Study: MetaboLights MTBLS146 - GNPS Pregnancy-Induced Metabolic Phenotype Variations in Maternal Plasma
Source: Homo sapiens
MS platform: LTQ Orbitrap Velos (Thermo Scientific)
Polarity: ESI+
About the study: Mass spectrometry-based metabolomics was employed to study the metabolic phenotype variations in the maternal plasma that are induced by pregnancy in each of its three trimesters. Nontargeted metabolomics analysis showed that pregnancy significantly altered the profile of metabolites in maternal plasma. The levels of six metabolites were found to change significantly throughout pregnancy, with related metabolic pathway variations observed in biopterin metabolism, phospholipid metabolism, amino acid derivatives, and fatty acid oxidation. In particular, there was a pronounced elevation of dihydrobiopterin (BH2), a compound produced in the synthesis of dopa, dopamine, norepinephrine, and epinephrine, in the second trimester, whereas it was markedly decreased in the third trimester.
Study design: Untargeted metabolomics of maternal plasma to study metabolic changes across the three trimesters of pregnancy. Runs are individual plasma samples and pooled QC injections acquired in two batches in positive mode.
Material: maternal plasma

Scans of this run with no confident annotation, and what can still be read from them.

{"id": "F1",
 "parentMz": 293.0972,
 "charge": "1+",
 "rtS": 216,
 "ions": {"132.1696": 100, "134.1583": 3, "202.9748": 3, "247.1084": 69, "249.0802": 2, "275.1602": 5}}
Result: Likely metal adduct ion.

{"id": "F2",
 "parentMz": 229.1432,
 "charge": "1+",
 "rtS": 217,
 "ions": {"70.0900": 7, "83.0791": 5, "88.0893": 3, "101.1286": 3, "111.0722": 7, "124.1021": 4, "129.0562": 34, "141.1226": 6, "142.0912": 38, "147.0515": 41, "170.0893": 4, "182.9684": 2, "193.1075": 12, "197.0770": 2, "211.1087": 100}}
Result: Best ion formula, uncertain: C12H21O4+. A better scan would help confirm this. Some main peaks are unassigned, so the spectrum may be mixed.

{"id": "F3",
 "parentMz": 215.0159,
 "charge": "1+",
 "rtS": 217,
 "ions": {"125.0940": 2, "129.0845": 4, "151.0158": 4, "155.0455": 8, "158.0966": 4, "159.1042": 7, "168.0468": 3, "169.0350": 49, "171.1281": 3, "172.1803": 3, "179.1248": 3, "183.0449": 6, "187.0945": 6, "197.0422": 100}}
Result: Best ion formula, uncertain: C6H8NaO7+. A better scan would help confirm this. Some main peaks are unassigned, so the spectrum may be mixed.

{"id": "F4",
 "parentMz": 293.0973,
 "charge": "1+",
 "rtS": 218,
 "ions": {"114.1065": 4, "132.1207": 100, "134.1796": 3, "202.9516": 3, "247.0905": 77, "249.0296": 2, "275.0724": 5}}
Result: Best ion formula, uncertain: C10H17N2O8+. Another ion of the same compound would help confirm this. Some main peaks are unassigned, so the spectrum may be mixed.

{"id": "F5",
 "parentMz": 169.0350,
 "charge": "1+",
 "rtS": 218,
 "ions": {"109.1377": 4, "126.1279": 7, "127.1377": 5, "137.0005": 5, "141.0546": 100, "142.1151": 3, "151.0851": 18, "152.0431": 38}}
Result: Best ion formula, uncertain: C5H5N4O3+. A better scan would help confirm this. Some main peaks are unassigned, so the spectrum may be mixed.

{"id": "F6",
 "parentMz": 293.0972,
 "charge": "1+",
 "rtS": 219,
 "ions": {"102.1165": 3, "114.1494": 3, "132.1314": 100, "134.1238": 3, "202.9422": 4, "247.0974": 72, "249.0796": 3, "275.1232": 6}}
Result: Best ion formula, uncertain: C10H17N2O8+. Another ion of the same compound would help confirm this. Some main peaks are unassigned, so the spectrum may be mixed.

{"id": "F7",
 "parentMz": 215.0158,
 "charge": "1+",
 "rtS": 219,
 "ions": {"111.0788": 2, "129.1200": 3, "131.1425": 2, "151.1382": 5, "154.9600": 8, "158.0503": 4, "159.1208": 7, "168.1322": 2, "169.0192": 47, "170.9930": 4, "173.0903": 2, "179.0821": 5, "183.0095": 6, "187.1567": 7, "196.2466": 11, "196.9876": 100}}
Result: Ion formula C6H8NaO7+; adduct and structure open. A better scan would help confirm this. Some main peaks are unassigned, so the spectrum may be mixed.

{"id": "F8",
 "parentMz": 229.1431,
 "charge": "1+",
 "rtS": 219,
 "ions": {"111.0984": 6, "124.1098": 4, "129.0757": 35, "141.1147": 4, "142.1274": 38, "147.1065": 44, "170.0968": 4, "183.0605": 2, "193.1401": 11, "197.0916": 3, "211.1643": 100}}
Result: Ion formula C12H21O4+; adduct and structure open. A better scan would help confirm this. Some main peaks are unassigned, so the spectrum may be mixed.

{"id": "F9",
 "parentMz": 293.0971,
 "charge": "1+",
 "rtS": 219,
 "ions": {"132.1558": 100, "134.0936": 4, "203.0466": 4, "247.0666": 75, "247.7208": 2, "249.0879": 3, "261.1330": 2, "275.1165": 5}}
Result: Best ion formula, uncertain: C10H17N2O8+. Another ion of the same compound would help confirm this. Some main peaks are unassigned, so the spectrum may be mixed.

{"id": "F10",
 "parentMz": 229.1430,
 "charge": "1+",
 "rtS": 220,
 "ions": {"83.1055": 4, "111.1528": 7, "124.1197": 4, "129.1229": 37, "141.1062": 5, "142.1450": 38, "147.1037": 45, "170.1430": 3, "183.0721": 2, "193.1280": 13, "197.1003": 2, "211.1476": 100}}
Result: Ion formula C12H21O4+; adduct and structure open. A better scan would help confirm this. Some main peaks are unassigned, so the spectrum may be mixed.

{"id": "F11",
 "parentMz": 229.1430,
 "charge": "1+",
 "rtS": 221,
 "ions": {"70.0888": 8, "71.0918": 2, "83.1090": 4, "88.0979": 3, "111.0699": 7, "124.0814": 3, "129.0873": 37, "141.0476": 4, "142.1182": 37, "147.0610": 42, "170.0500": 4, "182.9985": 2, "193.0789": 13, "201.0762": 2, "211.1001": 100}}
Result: Ion formula C12H21O4+; adduct and structure open. A better scan would help confirm this. Some main peaks are unassigned, so the spectrum may be mixed.

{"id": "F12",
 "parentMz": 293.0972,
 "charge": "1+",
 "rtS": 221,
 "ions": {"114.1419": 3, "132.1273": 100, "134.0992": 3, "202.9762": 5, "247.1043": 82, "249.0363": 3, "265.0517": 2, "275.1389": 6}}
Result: Likely metal adduct ion. A better scan would help confirm this.

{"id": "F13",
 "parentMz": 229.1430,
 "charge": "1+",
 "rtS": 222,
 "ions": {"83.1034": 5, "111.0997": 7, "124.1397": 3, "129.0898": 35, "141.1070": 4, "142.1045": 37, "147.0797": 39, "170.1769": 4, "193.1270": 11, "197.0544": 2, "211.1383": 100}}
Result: Best ion formula, uncertain: C12H21O4+. Some main peaks are unassigned, so the spectrum may be mixed.

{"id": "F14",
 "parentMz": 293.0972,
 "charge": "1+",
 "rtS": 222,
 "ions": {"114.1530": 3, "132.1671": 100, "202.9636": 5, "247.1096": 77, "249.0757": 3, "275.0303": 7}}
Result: Likely metal adduct ion. A better scan would help confirm this.

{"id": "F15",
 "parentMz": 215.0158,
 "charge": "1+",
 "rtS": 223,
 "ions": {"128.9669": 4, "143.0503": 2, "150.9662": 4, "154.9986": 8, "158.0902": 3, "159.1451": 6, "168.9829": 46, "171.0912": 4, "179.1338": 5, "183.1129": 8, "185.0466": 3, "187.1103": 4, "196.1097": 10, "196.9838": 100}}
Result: Ion formula C6H8NaO7+; adduct and structure open. A better scan would help confirm this. Some main peaks are unassigned, so the spectrum may be mixed.

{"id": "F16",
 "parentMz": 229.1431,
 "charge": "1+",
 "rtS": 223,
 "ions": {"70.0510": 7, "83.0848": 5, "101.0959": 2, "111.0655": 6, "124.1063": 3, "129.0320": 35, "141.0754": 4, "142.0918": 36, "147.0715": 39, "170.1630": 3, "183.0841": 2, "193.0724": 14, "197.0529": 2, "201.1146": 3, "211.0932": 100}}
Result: Best ion formula, uncertain: C12H21O4+. A better scan would help confirm this. Some main peaks are unassigned, so the spectrum may be mixed.

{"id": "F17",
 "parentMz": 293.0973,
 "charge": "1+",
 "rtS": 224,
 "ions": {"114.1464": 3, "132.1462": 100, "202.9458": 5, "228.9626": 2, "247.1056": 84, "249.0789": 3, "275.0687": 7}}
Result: Likely metal adduct ion. A better scan would help confirm this.

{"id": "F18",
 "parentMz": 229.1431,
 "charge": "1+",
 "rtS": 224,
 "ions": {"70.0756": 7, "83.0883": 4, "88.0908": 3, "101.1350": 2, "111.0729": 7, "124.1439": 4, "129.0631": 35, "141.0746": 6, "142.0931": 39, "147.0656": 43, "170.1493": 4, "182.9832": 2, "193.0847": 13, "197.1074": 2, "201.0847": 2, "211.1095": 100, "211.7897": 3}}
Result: Ion formula C12H21O4+; adduct and structure open. A better scan would help confirm this. Some main peaks are unassigned, so the spectrum may be mixed.

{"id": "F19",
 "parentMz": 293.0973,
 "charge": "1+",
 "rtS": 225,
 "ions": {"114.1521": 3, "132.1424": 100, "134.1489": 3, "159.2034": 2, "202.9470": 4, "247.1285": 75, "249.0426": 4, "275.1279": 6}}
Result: Best ion formula, uncertain: C10H17N2O8+. Another ion of the same compound would help confirm this. Some main peaks are unassigned, so the spectrum may be mixed.

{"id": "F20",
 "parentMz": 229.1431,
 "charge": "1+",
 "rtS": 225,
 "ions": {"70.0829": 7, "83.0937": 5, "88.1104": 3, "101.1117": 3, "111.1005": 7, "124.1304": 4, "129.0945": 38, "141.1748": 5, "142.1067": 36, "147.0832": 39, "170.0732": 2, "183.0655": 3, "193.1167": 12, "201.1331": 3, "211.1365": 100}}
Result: Best ion formula, uncertain: C12H21O4+. A better scan would help confirm this. Some main peaks are unassigned, so the spectrum may be mixed.

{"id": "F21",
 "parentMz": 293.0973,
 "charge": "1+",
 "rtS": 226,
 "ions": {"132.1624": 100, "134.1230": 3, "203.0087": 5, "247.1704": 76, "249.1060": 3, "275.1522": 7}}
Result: Best ion formula, uncertain: C10H17N2O8+. Another ion of the same compound would help confirm this. Some main peaks are unassigned, so the spectrum may be mixed.

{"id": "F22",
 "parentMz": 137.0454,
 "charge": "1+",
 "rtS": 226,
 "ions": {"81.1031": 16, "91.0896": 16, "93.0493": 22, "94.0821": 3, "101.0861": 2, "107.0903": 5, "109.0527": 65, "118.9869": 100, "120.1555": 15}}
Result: Best ion formula, uncertain: C5H5N4O+. A better scan would help confirm this. Some main peaks are unassigned, so the spectrum may be mixed.

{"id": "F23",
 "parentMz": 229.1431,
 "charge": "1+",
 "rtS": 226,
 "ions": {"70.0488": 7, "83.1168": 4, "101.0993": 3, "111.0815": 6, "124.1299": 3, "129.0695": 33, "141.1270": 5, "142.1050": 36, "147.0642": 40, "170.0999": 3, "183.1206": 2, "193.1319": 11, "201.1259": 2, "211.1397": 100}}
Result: Ion formula C12H21O4+; adduct and structure open. A better scan would help confirm this. Some main peaks are unassigned, so the spectrum may be mixed.

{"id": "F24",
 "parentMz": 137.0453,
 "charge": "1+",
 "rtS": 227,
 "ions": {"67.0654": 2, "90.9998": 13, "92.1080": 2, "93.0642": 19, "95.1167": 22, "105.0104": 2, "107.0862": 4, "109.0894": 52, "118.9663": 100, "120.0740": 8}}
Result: Best ion formula, uncertain: C5H5N4O+. A better scan would help confirm this. Some main peaks are unassigned, so the spectrum may be mixed.

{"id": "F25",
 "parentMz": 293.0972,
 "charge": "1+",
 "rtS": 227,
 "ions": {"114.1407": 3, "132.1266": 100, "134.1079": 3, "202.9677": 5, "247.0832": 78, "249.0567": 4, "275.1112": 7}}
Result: Best ion formula, uncertain: C10H17N2O8+. Another ion of the same compound would help confirm this.
